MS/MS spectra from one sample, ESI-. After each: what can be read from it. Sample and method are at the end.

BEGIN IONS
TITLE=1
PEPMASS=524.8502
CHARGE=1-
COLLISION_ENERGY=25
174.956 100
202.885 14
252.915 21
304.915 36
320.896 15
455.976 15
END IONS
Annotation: Reads as inorganic or metal-containing ion. (p = 0.80). It comes off at 3.5 min.

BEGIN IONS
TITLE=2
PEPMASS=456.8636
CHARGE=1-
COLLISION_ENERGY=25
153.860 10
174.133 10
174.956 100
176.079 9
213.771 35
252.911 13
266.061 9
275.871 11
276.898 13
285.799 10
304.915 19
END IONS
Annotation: Reads as inorganic or metal-containing ion. This scan alone may not settle the call. (p = 0.78). It comes off at 3.5 min.

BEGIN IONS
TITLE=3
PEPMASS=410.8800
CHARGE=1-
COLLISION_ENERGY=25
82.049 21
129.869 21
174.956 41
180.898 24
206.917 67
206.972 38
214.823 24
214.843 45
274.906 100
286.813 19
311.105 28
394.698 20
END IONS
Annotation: Reads as inorganic or metal-containing ion. (p = 0.65). It comes off at 3.5 min.

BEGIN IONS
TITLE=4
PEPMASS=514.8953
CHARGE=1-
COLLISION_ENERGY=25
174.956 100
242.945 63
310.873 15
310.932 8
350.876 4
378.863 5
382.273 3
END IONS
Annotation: Reads as inorganic or metal-containing ion. (p = 0.80). It comes off at 3.5 min.

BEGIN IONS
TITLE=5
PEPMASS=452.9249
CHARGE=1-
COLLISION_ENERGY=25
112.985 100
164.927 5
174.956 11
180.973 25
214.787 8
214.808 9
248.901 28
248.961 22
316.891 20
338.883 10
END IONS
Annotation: Reads as inorganic or metal-containing ion. (p = 0.80). It comes off at 3.5 min.

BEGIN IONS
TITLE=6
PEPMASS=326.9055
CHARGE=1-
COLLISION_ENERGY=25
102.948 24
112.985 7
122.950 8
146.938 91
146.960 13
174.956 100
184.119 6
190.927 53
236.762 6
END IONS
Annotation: Reads as inorganic or metal-containing ion. (p = 0.80). It comes off at 3.5 min.

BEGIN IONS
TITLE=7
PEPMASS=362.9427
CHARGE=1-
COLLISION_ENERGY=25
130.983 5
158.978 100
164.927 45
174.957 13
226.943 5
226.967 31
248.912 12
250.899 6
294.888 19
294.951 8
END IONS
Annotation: Reads as inorganic or metal-containing ion. (p = 0.80) The spectrum may be mixed. It comes off at 3.5 min.

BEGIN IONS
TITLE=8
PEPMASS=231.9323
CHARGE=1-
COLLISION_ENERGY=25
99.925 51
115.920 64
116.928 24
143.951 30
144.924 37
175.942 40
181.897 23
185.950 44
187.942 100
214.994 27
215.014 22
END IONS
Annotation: Reads as inorganic or metal-containing ion. (p = 0.80). It comes off at 3.5 min.

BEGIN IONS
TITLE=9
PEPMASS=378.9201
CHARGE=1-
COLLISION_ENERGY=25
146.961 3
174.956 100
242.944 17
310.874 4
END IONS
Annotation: Reads as inorganic or metal-containing ion. (p = 0.80). It comes off at 3.5 min.

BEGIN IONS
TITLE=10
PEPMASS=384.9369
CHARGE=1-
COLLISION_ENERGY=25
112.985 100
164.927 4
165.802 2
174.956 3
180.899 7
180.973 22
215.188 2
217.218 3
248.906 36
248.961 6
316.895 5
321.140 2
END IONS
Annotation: Reads as inorganic or metal-containing ion. (p = 0.80). It comes off at 3.5 min.

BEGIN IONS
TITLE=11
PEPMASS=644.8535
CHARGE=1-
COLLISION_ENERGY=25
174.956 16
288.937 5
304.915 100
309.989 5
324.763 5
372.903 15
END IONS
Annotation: Reads as inorganic or metal-containing ion. (p = 0.80). It comes off at 3.5 min.

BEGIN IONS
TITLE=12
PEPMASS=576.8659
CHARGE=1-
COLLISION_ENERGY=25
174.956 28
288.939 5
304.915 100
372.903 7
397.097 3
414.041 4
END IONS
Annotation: Reads as inorganic or metal-containing ion. (p = 0.80). It comes off at 3.5 min.

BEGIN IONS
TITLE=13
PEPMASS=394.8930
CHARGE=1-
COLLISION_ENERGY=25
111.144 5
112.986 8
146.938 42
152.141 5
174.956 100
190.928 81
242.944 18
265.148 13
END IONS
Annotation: Reads as inorganic or metal-containing ion. (p = 0.80). It comes off at 3.5 min.

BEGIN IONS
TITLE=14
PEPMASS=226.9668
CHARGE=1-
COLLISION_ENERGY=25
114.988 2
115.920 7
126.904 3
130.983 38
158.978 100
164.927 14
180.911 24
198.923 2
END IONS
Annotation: Reads as inorganic or metal-containing ion. (p = 0.80). It comes off at 3.5 min.

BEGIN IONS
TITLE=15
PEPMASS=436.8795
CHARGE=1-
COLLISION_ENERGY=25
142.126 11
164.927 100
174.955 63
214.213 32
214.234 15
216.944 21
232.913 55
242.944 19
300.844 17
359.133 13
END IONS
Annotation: Reads as inorganic or metal-containing ion. (p = 0.80). It comes off at 3.5 min.

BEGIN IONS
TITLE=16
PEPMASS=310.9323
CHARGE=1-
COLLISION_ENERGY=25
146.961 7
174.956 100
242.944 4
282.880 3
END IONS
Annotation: Reads as inorganic or metal-containing ion. (p = 0.80). It comes off at 3.5 min.

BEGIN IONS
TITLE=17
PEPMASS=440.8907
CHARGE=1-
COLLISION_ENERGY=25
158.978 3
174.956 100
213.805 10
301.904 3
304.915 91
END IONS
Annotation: Reads as inorganic or metal-containing ion. (p = 0.80). It comes off at 3.5 min.

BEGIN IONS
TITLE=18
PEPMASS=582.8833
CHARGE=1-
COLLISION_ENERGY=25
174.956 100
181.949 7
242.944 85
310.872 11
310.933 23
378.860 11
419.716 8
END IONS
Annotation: Reads as inorganic or metal-containing ion. (p = 0.80). It comes off at 3.5 min.

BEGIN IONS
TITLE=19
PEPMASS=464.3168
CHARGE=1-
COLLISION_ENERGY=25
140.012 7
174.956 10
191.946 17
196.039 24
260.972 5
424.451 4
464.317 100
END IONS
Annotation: Composition C23H47NO6P-; not identified further. This scan alone may not settle the call. It comes off at 3.5 min.

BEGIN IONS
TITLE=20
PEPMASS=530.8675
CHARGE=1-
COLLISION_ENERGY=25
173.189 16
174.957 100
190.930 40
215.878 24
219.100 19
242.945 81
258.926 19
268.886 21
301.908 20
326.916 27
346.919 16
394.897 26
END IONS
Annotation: Reads as inorganic or metal-containing ion. (p = 0.80). It comes off at 3.5 min.

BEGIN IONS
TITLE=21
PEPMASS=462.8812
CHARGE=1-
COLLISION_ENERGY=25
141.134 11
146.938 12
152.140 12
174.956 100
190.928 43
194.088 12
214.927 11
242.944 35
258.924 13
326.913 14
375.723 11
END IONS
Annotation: Reads as inorganic or metal-containing ion. (p = 0.80). It comes off at 3.5 min.

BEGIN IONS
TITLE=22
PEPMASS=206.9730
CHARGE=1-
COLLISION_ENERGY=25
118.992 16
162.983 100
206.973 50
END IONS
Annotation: Reads as inorganic or metal-containing ion. This scan alone may not settle the call. (p = 0.78). It comes off at 3.6 min.

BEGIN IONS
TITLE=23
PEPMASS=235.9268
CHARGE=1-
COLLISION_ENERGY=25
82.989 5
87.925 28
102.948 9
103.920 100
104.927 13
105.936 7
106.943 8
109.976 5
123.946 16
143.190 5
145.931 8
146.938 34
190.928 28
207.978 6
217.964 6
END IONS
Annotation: Reads as inorganic or metal-containing ion. (p = 0.80). It comes off at 3.6 min.

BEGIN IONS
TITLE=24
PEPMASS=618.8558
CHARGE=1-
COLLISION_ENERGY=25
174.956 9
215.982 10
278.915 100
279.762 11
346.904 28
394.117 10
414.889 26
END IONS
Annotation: Reads as inorganic or metal-containing ion. (p = 0.80). It comes off at 3.6 min.

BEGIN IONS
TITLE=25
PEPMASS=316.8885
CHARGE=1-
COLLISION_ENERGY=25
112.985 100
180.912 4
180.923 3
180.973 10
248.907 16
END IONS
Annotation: Reads as inorganic or metal-containing ion. (p = 0.80) The spectrum may be mixed. It comes off at 3.6 min.

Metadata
Sample origin: Homo sapiens
Acquired on: ABI Sciex 6600 TripleTOF
Study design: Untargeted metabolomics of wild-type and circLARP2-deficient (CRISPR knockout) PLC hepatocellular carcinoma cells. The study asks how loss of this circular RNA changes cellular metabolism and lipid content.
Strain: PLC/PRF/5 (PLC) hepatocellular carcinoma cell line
Genotype: wild type
Material: Cultured cells
This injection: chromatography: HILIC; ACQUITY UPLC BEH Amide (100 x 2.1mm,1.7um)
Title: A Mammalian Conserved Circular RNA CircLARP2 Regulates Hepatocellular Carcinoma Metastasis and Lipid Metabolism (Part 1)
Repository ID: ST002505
